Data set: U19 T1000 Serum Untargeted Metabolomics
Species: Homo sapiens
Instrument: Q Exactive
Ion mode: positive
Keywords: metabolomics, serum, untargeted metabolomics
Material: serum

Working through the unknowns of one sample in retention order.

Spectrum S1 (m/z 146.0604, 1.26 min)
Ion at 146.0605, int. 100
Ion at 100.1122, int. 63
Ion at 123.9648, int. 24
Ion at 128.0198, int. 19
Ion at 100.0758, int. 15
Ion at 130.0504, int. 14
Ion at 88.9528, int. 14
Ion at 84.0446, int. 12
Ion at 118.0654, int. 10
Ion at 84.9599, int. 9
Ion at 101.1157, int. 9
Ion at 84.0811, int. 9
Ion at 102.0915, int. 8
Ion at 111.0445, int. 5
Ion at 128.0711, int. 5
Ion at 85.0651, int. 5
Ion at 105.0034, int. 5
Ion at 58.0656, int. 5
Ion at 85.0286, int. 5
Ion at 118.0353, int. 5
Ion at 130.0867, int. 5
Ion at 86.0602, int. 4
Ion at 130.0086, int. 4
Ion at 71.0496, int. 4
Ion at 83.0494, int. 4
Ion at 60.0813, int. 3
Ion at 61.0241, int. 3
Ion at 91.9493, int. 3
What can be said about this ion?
Ion formula C9H8NO+; adduct and structure open. A better scan would help confirm this. Much of the strong signal is not assigned to this ion.

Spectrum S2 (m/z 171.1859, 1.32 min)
Ion at 100.1122, int. 100 = C6H14N+
Ion at 148.9773, int. 26
Ion at 142.1469, int. 23
Ion at 130.9667, int. 20
Ion at 171.1858, int. 10 = precursor
Ion at 72.0811, int. 10 = C4H10N+
Ion at 84.9599, int. 9
Ion at 111.0807, int. 8
Ion at 88.9527, int. 8
Ion at 89.0711, int. 7
Ion at 107.9506, int. 7
Ion at 128.1438, int. 7 = C8H18N+
Ion at 89.9400, int. 7
Ion at 101.1155, int. 6
Ion at 72.0447, int. 5
Ion at 126.0918, int. 5
Ion at 55.0548, int. 5 = C4H7+
Ion at 86.0967, int. 5 = C5H12N+
Ion at 113.1076, int. 4 = C6H13N2+
Ion at 125.9614, int. 4
Ion at 153.0911, int. 4
Ion at 109.1015, int. 4
Ion at 107.0858, int. 4
Ion at 125.0964, int. 4
Ion at 93.0699, int. 4
Ion at 149.9618, int. 3
Ion at 111.0443, int. 3
Ion at 97.0649, int. 3
Annotation?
Ion C10H23N2+, likely [M+H]+ of C10H22N2; structure open.

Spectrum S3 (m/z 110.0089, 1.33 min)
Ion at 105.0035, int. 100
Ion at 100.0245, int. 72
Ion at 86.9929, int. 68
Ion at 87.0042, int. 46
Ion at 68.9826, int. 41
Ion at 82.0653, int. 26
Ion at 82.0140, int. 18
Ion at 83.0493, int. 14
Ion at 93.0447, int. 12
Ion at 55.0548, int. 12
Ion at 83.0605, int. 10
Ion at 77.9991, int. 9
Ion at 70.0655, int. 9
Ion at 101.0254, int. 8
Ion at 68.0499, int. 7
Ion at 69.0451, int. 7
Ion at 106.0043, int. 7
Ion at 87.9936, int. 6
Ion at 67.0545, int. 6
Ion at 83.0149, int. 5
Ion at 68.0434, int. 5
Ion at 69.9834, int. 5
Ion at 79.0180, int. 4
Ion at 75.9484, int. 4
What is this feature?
Reads as magnesium adduct ion (MgC3H4NO2+).
